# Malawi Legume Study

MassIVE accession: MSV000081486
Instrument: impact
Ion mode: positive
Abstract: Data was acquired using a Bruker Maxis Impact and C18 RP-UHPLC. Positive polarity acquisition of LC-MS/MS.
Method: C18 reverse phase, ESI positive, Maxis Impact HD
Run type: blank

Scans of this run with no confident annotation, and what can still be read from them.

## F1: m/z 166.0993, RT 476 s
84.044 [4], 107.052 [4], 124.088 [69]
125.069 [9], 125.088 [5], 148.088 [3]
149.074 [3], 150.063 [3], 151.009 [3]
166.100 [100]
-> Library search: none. Formula: undetermined. Mass differences fit C2H2O to 124.088. Low-mass fragments fit 84.044 C4H6NO+.

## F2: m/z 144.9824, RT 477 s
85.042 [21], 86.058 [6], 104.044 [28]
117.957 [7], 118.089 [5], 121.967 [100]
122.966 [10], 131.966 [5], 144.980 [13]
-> Likely inorganic or metal-containing ion.

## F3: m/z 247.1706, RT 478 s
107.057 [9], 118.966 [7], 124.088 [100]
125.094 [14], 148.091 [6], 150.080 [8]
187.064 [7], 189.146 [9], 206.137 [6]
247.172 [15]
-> Ion formula probably C16H23O2+. This scan alone may not settle the call.

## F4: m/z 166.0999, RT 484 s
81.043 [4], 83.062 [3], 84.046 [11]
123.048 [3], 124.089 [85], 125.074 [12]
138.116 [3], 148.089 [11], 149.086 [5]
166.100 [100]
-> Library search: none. Formula: undetermined. Mass differences fit H2O to 148.089, C2H2O to 124.089. Low-mass fragments fit 84.046 C4H6NO+.

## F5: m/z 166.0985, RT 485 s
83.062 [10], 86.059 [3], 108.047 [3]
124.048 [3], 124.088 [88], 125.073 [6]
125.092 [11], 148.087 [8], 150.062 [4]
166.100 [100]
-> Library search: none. Ranked ion formulas (unconfirmed): C8H12N3O+ (52% of fragment height). Mass differences fit C2H2O to 124.088. Low-mass fragments fit 83.062 C4H7N2+.

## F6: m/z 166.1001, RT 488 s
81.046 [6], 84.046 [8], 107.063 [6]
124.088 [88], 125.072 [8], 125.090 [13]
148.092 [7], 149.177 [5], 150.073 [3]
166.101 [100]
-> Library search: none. Formula: undetermined. Low-mass fragments fit 125.072 C6H9N2O+, 81.046 C4H5N2+.

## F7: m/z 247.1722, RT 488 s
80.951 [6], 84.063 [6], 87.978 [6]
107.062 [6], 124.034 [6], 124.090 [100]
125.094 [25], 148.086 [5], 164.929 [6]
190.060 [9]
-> Possibly a dimer of the ion at 124.090. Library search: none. Ranked ion formulas (unconfirmed): C13H27O2S+ (30% of fragment height).

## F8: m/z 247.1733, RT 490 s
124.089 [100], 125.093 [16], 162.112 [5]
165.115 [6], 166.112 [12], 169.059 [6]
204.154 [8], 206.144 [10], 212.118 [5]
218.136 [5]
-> Possibly a dimer of the ion at 124.089. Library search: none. Ranked ion formulas (unconfirmed): C13H27O2S+ (33% of fragment height).
